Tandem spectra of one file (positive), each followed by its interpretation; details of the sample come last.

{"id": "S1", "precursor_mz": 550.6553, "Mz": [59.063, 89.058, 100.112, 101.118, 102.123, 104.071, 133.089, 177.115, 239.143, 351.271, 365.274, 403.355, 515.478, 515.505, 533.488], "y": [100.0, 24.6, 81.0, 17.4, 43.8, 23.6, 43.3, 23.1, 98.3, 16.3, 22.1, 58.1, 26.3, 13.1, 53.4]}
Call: Fragments with one fitting formula: 104.071 C4H10NO2+, 100.112 C6H14N+. Retention 5.4 min.

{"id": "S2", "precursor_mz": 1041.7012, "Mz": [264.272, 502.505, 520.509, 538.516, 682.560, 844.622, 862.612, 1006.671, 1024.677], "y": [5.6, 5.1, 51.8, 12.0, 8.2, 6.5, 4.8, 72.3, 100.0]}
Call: C52H101N2O18+; most likely C52H97NO18 as [M+NH4]+. No structure assigned. Class: Sphingolipids. Estimated probability 0.98. Retention 5.7 min.
Chance of each structure for C52H97NO18 [M+NH4]+: CCCCCCCCCCCCCC=CC(O)C(COC1OC(CO)C(OC2OC(CO)C(OC3OC(CO)C(O)C(O)C3O)C(O)C2O)C(O)C1O)NC(=O)CCCCCCCCCCCCCCC: 0.30; iGb3Cer d18:0/16:1, CCCCCCCCCC=CCCCCC(=O)NC(COC1OC(CO)C(OC2OC(CO)C(O)C(OC3OC(CO)C(O)C(O)C3O)C2O)C(O)C1O)C(O)CCCCCCCCCCCCCCC: 0.09; CCCCCCCCCCCCCC=CC(O)C(COC1OC(COC2OC(COC3OC(CO)C(O)C(O)C3O)C(O)C(O)C2O)C(O)C(O)C1O)NC(=O)CCCCCCCCCCCCCCC: 0.06; CCCCCCCCCCC=CCCCCCCCCCCCC(=O)NC(COC1OC(CO)C(OC2OC(CO)C(OC3OC(CO)C(O)C(O)C3O)C(O)C2O)C(O)C1O)C(O)CCCCCCC: 0.03; other: 0.52
Annotated peaks: 682.560 C40H76NO7+; 862.612 C42H88NO16+ loss of C10H13NO2; 1006.671 C52H96NO17+ loss of H2O + NH3; 1024.677 C52H98NO18+ loss of NH3

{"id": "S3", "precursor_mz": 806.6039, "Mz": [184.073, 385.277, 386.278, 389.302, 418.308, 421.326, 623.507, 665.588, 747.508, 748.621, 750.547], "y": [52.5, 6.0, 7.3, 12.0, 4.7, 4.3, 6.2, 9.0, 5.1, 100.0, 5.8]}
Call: Ion formula probably C47H85NO7P+. Retention 7.6 min.

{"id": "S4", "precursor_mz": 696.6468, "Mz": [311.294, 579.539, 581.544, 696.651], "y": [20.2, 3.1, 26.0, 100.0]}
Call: Ion formula probably C43H86NO5+. Retention 7.7 min.

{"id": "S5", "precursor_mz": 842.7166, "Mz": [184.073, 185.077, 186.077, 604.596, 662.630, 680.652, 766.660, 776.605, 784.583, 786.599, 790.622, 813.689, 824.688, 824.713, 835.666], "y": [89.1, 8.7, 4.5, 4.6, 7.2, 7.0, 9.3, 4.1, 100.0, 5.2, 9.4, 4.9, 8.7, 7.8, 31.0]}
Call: Ion formula probably C49H98N2O6P+. What was isolated is the M+1 isotope of that ion. Retention 7.9 min.

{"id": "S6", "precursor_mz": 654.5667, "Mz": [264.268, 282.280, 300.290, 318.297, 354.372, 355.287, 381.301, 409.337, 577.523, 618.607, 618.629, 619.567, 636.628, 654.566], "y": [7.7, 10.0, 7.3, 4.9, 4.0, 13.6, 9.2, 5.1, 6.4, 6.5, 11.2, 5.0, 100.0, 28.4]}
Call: Ion formula probably C39H76NO6+. Retention 8.4 min.

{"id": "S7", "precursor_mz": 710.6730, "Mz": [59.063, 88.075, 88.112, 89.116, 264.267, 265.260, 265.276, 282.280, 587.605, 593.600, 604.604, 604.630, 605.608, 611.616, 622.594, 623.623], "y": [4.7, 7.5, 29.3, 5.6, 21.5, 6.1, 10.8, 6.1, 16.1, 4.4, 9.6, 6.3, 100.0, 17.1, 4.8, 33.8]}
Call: Fragments with one fitting formula: 88.112 C5H14N+, 88.075 C4H10NO+. Retention 8.4 min.

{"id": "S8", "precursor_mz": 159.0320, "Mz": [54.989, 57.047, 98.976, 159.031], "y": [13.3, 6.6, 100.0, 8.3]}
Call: Likely inorganic or metal-containing ion. Estimated probability 0.80. Retention 8.6 min.

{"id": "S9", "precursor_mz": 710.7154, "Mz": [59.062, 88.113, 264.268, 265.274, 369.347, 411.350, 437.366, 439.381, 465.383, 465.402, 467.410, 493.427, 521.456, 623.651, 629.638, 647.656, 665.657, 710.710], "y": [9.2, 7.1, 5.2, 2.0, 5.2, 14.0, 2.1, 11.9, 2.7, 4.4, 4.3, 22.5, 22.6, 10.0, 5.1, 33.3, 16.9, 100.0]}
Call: Precursor loses C2H7N to 665.657. Fragments with one fitting formula: 88.113 C5H14N+. Retention 9.0 min.

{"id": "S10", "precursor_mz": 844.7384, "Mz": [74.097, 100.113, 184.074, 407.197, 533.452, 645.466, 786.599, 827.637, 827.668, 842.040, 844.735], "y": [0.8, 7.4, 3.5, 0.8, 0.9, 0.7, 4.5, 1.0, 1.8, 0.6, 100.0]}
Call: Fragments with one fitting formula: 100.113 C6H14N+, 74.097 C4H12N+. Retention 9.3 min.

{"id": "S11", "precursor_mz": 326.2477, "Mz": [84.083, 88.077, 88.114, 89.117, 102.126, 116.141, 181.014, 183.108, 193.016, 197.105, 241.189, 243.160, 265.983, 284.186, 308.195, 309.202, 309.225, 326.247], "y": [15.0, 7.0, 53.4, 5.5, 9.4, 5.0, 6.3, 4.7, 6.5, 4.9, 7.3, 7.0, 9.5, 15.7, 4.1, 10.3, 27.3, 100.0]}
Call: No annotation. Retention 9.6 min.

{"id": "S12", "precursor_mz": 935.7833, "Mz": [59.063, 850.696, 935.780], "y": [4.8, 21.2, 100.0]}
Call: Ion formula probably C59H103N2O6+. Another ion of the same compound would help confirm this. Retention 9.9 min.

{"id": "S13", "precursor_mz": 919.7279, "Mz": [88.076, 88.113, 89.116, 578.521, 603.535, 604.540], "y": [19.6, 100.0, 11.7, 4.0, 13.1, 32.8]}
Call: Fragments with one fitting formula: 88.113 C5H14N+, 88.076 C4H10NO+. Retention 10.2 min.

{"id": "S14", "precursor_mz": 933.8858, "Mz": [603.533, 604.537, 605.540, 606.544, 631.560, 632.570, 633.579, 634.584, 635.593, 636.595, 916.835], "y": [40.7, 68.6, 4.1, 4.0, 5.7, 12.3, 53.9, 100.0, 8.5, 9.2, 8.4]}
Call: Ion formula probably C60H117O6+. Another ion of the same compound would help confirm this. Retention 10.8 min.

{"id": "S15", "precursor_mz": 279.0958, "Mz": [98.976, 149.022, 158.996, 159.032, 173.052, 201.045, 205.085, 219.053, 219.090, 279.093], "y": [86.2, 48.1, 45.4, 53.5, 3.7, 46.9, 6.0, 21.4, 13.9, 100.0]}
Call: Ion formula C18H16OP+; adduct and structure open. Much of the strong signal is not assigned to this ion. Retention 11.1 min.

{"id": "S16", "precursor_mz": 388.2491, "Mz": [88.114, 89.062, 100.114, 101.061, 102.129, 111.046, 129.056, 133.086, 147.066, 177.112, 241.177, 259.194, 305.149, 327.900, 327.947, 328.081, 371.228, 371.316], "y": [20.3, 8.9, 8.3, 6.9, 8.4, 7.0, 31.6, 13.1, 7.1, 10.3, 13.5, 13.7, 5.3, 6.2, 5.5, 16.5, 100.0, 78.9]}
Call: Fragments with one fitting formula: 102.129 C6H16N+, 101.061 C5H9O2+. Retention 12.2 min.

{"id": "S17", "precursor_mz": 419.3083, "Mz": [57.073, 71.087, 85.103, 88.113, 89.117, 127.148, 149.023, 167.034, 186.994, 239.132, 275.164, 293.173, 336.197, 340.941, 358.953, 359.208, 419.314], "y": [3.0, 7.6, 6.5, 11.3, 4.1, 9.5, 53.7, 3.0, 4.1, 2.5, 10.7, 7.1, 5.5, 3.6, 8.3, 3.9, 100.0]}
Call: Fragments with one fitting formula: 127.148 C9H19+, 88.113 C5H14N+. Retention 12.3 min.

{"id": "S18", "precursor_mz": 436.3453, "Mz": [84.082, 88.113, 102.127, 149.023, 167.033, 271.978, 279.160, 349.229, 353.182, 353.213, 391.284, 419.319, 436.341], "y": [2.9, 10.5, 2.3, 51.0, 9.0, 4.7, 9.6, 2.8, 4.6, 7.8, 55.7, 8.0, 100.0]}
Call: Ion formula probably C26H46NO4+. A better scan would help confirm this. Estimated probability 0.71. Retention 13.1 min.
Annotated peaks: 149.023 C8H5O3+; 167.033 C8H7O4+; 279.160 C16H23O4+ loss of C10H23N; 391.284 C24H39O4+ loss of C2H7N; 436.341 C26H46NO4+ (precursor)

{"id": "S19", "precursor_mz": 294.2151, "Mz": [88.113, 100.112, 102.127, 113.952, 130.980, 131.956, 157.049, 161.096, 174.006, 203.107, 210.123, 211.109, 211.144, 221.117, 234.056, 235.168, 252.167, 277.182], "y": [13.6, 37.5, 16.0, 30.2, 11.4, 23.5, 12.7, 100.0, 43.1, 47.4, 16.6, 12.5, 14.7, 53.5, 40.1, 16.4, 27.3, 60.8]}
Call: Precursor loses C3H6 to 252.167. Fragments with one fitting formula: 102.127 C6H16N+, 100.112 C6H14N+, 88.113 C5H14N+. Retention 13.7 min.

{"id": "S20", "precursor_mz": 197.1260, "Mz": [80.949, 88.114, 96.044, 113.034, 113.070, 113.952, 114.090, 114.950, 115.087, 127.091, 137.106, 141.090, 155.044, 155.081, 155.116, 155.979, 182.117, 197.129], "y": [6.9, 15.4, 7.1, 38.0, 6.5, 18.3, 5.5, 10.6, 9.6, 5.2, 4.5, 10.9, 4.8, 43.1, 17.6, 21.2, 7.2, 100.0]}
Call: Precursor loses C2H2O to 155.116, C2H4O2 to 137.106. Fragments with one fitting formula: 115.087 C5H11N2O+. Retention 14.4 min.

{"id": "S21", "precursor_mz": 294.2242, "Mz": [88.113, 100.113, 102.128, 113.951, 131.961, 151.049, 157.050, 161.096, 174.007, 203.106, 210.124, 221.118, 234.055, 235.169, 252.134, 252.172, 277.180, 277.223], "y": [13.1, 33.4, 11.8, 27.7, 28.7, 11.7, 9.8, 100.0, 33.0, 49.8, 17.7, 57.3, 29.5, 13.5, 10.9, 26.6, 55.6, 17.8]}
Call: Fragments with one fitting formula: 102.128 C6H16N+, 100.113 C6H14N+, 88.113 C5H14N+. Retention 14.6 min.

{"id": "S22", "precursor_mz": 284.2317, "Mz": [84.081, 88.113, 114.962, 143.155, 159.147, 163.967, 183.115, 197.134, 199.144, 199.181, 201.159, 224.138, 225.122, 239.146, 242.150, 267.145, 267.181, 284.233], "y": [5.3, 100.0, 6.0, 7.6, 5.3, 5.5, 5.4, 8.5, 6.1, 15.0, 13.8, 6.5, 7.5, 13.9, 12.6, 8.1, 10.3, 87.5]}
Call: Fragments with one fitting formula: 88.113 C5H14N+, 84.081 C5H10N+. Retention 15.1 min.

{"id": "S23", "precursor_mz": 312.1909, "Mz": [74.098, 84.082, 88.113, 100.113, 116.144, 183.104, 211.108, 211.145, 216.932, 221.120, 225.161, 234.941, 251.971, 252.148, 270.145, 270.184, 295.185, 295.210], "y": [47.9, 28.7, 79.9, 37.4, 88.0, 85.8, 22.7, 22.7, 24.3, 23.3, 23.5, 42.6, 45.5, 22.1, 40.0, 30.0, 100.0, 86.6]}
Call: Precursor loses C3H6 to 270.145. Fragments with one fitting formula: 116.144 C7H18N+, 100.113 C6H14N+, 88.113 C5H14N+. Retention 16.1 min.

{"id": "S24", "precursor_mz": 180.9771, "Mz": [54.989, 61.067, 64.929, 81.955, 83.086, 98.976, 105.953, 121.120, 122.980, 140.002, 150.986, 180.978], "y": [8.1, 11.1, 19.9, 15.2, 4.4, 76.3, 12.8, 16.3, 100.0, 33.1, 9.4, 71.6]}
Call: Likely inorganic or metal-containing ion. Estimated probability 0.80. Retention 17.8 min.

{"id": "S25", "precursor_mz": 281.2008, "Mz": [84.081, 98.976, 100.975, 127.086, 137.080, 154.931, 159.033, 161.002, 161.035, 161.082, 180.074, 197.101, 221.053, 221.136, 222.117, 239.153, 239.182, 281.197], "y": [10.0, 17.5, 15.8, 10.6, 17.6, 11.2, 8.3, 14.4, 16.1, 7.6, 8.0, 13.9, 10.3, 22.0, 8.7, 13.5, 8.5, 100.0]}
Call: Precursor loses C3H6 to 239.153. Fragments with one fitting formula: 84.081 C5H10N+. Retention 18.0 min.

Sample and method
Organism: Homo sapiens
Study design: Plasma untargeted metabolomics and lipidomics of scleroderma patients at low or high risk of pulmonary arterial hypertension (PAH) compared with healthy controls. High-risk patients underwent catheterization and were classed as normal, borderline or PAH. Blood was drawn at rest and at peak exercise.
Clinical group: scleroderma, low risk of PAH
Material: plasma
Method: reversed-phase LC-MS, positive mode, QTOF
Treatment: rest
Dataset: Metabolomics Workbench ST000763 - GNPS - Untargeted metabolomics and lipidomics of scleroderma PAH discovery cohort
